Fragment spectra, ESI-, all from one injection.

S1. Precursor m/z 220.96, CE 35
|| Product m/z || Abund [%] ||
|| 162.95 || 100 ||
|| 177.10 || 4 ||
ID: Ion formula C8H5Cl2O3-; adduct and structure open. The selected precursor is its M+2 isotope peak. It comes off at 1564 s.

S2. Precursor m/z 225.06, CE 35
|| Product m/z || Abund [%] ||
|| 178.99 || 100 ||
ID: Tentative composition C7H13O8-. This scan alone may not settle the call. It comes off at 1564 s.

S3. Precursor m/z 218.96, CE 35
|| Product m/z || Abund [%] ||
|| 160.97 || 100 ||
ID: Tentative composition C8H5Cl2O3-. It comes off at 1567 s.

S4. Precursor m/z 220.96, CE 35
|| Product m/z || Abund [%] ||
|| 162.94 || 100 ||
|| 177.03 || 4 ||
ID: Tentative composition C8H5Cl2O3-. The selected precursor is its M+2 isotope peak. It comes off at 1568 s.

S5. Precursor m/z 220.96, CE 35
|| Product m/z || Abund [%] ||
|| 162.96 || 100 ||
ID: Ion formula C8H5Cl2O3-; adduct and structure open. The selected precursor is its M+2 isotope peak. It comes off at 1571 s.

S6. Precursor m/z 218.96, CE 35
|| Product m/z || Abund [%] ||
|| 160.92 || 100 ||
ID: Tentative composition C8H5Cl2O3-. This scan alone may not settle the call. It comes off at 1565 s.

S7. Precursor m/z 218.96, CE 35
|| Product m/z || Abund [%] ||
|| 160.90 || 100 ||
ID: Tentative composition C8H5Cl2O3-. This scan alone may not settle the call. It comes off at 1569 s.

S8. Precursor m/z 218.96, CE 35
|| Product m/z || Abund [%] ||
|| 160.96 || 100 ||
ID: [M-H]- of C8H6Cl2O3; best candidate, uncertain: 2,4-Dichlorophenoxyacetic acid, O=C(O)COc1ccc(Cl)cc1Cl. It comes off at 1571 s.
Ranked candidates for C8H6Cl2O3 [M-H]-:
2,4-Dichlorophenoxyacetic acid, O=C(O)COc1ccc(Cl)cc1Cl: 0.56
none of these: 0.44

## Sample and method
Listed for the study as a whole: Jatropha curcas, blank sample
MS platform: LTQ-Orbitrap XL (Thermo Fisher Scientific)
Run details: organism: Jatropha curcas; tissue: fruit; dev stage: stage 4; isolate: KDRI2022_SE15_JC0004
Title: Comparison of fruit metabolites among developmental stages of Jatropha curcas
